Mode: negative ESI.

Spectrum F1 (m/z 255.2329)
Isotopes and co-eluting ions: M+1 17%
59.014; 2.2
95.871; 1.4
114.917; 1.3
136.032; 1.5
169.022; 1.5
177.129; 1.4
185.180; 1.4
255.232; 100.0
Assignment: Best ion formula, uncertain: C16H31O2-. Possibly formed in the source. RT = 5.4 min Energy setting: 35.

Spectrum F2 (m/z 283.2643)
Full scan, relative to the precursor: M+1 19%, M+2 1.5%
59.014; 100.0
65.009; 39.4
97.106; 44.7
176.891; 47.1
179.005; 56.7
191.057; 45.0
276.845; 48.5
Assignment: Ion C18H35O2-, likely [M-H]- of C18H36O2; structure open. Some main peaks are unassigned, so the spectrum may be mixed. RT = 5.4 min Energy setting: 35.

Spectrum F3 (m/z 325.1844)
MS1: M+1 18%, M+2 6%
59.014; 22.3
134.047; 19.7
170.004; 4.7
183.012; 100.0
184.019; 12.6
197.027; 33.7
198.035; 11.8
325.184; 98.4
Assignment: [M-H]- of C18H30O3S; a weak lead is 4-dodecan-6-ylbenzenesulfonic acid, CCCCCCC(CCCCC)c1ccc(S(=O)(=O)O)cc1 or something close to it. Class: Benzene and substituted derivatives. RT = 5.4 min Energy setting: 35.
Possible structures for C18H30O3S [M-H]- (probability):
  0.30 4-dodecan-3-ylbenzenesulfonic acid, CCCCCCCCCC(CC)c1ccc(S(=O)(=O)O)cc1
  0.09 4-dodecan-2-ylbenzenesulfonic acid, CCCCCCCCCCC(C)c1ccc(S(=O)(=O)O)cc1
  0.03 4-dodecan-6-ylbenzenesulfonic acid, CCCCCCC(CCCCC)c1ccc(S(=O)(=O)O)cc1
  0.03 4-(4,6,8-trimethylnonan-3-yl)benzenesulfonic acid, CCC(c1ccc(S(=O)(=O)O)cc1)C(C)CC(C)CC(C)C
  0.55 other
Assigned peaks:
  59.014 C2H3O2-
  183.012 C8H7O3S-
  184.019 C8H8O3S-•
  197.027 C9H9O3S-
  198.035 C9H10O3S-•
  325.184 precursor

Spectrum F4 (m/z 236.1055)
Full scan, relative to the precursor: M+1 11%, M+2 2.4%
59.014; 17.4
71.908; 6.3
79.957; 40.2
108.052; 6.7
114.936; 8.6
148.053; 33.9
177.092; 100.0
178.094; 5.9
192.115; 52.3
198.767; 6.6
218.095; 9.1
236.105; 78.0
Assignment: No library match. No formula scored well. Mass differences fit CO2 to 192.115. Fragments with one fitting formula: 59.014 C2H3O2-. RT = 5.4 min Energy setting: 35.

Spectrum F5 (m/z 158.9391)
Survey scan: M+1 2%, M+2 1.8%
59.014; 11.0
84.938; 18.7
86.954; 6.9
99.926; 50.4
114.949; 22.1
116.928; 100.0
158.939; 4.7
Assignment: Likely inorganic or metal-containing ion. RT = 5.5 min Energy setting: 35.

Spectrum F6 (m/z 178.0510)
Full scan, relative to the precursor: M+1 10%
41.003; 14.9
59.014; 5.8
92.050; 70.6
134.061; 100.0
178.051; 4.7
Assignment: [M-H]- of C9H9NO3; best candidate, uncertain: 4-Acetamidobenzoic acid, CC(=O)Nc1ccc(C(=O)O)cc1. Class: Benzene and substituted derivatives. RT = 5.5 min Energy setting: 35.
Possible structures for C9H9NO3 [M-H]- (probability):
  0.66 4-Acetamidobenzoic acid, CC(=O)Nc1ccc(C(=O)O)cc1
  0.06 N-Acetylanthranilic acid, CC(=O)Nc1ccccc1C(=O)O
  0.28 other
Assigned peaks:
  41.003 C2HO-
  59.014 C2H3O2-
  92.050 C6H6N- (C3H2O3 lost)
  134.061 C8H8NO- (CO2 lost)
  178.051 precursor

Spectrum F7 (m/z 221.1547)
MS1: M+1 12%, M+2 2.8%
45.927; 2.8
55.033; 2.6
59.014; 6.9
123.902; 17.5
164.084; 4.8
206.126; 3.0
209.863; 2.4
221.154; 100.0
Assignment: Ion C14H21O2-, likely [M-H]- of C14H22O2; structure open. RT = 5.5 min Energy setting: 35.

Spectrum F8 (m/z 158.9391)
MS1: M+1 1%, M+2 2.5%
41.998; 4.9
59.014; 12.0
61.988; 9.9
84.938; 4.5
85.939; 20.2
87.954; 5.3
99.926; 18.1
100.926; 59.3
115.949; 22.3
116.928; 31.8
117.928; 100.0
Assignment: Likely inorganic or metal-containing ion. RT = 5.5 min Energy setting: 35.

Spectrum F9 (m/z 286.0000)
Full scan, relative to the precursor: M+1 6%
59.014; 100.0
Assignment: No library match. Tentative formulas, best first: C5H10N3O7P2- (score 0.21, explains 81%). Fragments with one fitting formula: 59.014 C2H3O2-. RT = 5.5 min Energy setting: 35.

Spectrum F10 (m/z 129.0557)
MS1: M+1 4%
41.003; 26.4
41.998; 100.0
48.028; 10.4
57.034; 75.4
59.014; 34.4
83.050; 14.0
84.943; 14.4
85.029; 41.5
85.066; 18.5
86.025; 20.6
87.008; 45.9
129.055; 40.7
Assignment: The ion is C6H9O3-. RT = 5.5 min Energy setting: 35.
Assigned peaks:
  41.003 C2HO- (C4H8O2 lost)
  57.034 C3H5O- (C3H4O2 lost)
  59.014 C2H3O2- (C4H6O lost)
  83.050 C5H7O- (CH2O2 lost)
  85.029 C4H5O2- (C2H4O lost)
  85.066 C5H9O- (CO2 lost)
  87.008 C3H3O3- (C3H6 lost)
  129.055 precursor

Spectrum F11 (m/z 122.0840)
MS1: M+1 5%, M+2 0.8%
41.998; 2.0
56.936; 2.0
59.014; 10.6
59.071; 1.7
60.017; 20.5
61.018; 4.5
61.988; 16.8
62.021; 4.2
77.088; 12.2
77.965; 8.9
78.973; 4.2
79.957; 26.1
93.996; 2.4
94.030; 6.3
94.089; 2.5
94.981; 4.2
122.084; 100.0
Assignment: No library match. No formula scored well. RT = 5.5 min Energy setting: 35.

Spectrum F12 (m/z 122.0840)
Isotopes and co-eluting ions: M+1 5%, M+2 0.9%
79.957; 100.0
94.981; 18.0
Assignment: Likely inorganic or metal-containing ion. RT = 5.5 min Energy setting: 35.

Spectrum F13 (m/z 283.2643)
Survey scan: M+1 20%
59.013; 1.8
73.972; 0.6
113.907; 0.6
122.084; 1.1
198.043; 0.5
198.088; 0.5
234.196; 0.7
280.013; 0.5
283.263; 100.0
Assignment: Ion C18H35O2-, likely [M-H]- of C18H36O2; structure open. RT = 5.5 min Energy setting: 35.

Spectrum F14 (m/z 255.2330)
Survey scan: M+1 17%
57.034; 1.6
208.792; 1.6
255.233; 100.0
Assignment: The ion is C16H31O2-. This scan alone may not settle the call. RT = 5.5 min Energy setting: 35.
Possible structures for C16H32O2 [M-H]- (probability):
  0.15 Tetradecyl acetate, CCCCCCCCCCCCCCOC(C)=O
  0.85 other
Assigned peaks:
  57.034 C3H5O-
  255.233 precursor

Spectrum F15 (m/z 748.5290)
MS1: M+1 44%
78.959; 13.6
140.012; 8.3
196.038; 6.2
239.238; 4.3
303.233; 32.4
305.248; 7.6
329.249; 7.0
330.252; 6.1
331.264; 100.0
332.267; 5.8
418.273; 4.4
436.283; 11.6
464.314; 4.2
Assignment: A weak lead: PE O-38:6, C43H76NO7P, [M-H]-. RT = 5.5 min Energy setting: 35.
Assigned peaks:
  78.959 O3P-
  140.012 C2H7NO4P-
  196.038 C5H11NO5P-
  239.238 C16H31O-
  303.233 C20H31O2-
  305.248 C20H33O2-
  329.249 C22H33O2-
  331.264 C22H35O2-
  418.273 C21H41NO5P-
  436.283 C21H43NO6P-
  464.314 C23H47NO6P-

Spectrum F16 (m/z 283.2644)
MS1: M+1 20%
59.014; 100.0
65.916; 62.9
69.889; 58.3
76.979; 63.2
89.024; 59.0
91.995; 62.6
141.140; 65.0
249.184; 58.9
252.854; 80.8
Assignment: Ion C18H35O2-, likely [M-H]- of C18H36O2; structure open. Some main peaks are unassigned, so the spectrum may be mixed. RT = 5.5 min Energy setting: 35.

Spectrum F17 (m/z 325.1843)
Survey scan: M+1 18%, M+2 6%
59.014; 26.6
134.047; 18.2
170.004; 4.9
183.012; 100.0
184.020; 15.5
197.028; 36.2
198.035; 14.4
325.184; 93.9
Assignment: [M-H]- of C18H30O3S; a weak lead is 4-dodecan-6-ylbenzenesulfonic acid, CCCCCCC(CCCCC)c1ccc(S(=O)(=O)O)cc1 or something close to it. Class: Benzene and substituted derivatives. RT = 5.5 min Energy setting: 35.
Possible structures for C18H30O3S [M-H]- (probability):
  0.30 4-dodecan-3-ylbenzenesulfonic acid, CCCCCCCCCC(CC)c1ccc(S(=O)(=O)O)cc1
  0.09 4-dodecan-2-ylbenzenesulfonic acid, CCCCCCCCCCC(C)c1ccc(S(=O)(=O)O)cc1
  0.03 4-dodecan-6-ylbenzenesulfonic acid, CCCCCCC(CCCCC)c1ccc(S(=O)(=O)O)cc1
  0.03 4-(4,6,8-trimethylnonan-3-yl)benzenesulfonic acid, CCC(c1ccc(S(=O)(=O)O)cc1)C(C)CC(C)CC(C)C
  0.55 other
Assigned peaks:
  59.014 C2H3O2-
  183.012 C8H7O3S-
  184.020 C8H8O3S-•
  197.028 C9H9O3S-
  198.035 C9H10O3S-•
  325.184 precursor

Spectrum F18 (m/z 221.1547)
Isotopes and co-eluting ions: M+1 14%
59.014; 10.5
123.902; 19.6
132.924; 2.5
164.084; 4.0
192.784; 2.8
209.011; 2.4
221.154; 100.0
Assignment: Ion C14H21O2-, likely [M-H]- of C14H22O2; structure open. RT = 5.5 min Energy setting: 35.

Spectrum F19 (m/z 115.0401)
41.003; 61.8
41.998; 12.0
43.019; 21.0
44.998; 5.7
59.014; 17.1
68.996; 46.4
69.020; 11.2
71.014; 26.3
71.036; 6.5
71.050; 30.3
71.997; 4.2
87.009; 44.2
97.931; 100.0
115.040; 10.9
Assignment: The ion is C5H7O3-. The spectrum may be mixed. RT = 5.5 min Energy setting: 35.
Assigned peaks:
  41.003 C2HO- (C3H6O2 lost)
  43.019 C2H3O- (C3H4O2 lost)
  44.998 CHO2- (C4H6O lost)
  59.014 C2H3O2- (C3H4O lost)
  71.014 C3H3O2- (C2H4O lost)
  71.050 C4H7O- (CO2 lost)
  87.009 C3H3O3- (C2H4 lost)
  115.040 precursor

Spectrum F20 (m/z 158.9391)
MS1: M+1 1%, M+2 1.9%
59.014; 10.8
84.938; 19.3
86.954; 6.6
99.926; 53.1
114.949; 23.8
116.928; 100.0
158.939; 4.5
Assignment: Likely inorganic or metal-containing ion. RT = 5.5 min Energy setting: 35.

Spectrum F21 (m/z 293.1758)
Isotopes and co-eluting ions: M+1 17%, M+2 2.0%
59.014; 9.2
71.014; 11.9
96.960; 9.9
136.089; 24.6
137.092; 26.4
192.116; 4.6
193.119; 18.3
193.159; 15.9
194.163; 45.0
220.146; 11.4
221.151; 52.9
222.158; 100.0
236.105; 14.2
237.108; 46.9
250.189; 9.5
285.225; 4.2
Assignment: Best ion formula, uncertain: C17H25O4-. Some main peaks are unassigned, so the spectrum may be mixed. RT = 5.6 min Energy setting: 35.

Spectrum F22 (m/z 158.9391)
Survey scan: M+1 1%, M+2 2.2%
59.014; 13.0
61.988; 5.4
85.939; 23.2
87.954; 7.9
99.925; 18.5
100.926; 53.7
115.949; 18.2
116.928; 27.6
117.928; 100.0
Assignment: Likely inorganic or metal-containing ion. RT = 5.6 min Energy setting: 35.

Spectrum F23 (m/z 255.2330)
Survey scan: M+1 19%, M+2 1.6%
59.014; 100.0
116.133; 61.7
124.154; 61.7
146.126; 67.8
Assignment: The ion is C16H31O2-. Some main peaks are unassigned, so the spectrum may be mixed. RT = 5.6 min Energy setting: 35.

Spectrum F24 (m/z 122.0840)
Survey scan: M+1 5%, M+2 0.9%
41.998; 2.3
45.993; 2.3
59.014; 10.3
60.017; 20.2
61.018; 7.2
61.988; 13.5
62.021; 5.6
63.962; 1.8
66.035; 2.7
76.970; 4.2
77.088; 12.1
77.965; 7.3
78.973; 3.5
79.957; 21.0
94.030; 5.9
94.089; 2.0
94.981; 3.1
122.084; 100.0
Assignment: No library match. No formula scored well. Fragments with one fitting formula: 66.035 C4H4N-. RT = 5.6 min Energy setting: 35.

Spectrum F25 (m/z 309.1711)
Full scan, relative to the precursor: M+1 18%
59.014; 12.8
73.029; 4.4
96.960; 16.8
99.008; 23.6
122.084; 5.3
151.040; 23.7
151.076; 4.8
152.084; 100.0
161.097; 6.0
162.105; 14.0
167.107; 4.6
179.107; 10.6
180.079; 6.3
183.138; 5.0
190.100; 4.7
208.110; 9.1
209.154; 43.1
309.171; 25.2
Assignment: Best ion formula, uncertain: C17H25O5-. RT = 5.6 min Energy setting: 35.
Assigned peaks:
  59.014 C2H3O2-
  73.029 C3H5O2-
  99.008 C4H3O3-
  151.040 C8H7O3-
  151.076 C9H11O2-
  152.084 C9H12O2-•
  161.097 C11H13O-
  162.105 C11H14O-•
  167.107 C10H15O2-
  179.107 C11H15O2-
  183.138 C11H19O2-
  209.154 C13H21O2-
  309.171 precursor

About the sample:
Species: Homo sapiens
Instrument: Thermo Orbitrap Fusion Lumos Tribrid
Preparation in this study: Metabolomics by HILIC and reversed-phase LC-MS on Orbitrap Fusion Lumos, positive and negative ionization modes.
Treatment: rapamycin (mTOR inhibitor)
Material: CAR-T cells
Method: HILIC negative mode
Health: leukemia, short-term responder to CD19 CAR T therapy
Sample: outcome: Short term responders
Title: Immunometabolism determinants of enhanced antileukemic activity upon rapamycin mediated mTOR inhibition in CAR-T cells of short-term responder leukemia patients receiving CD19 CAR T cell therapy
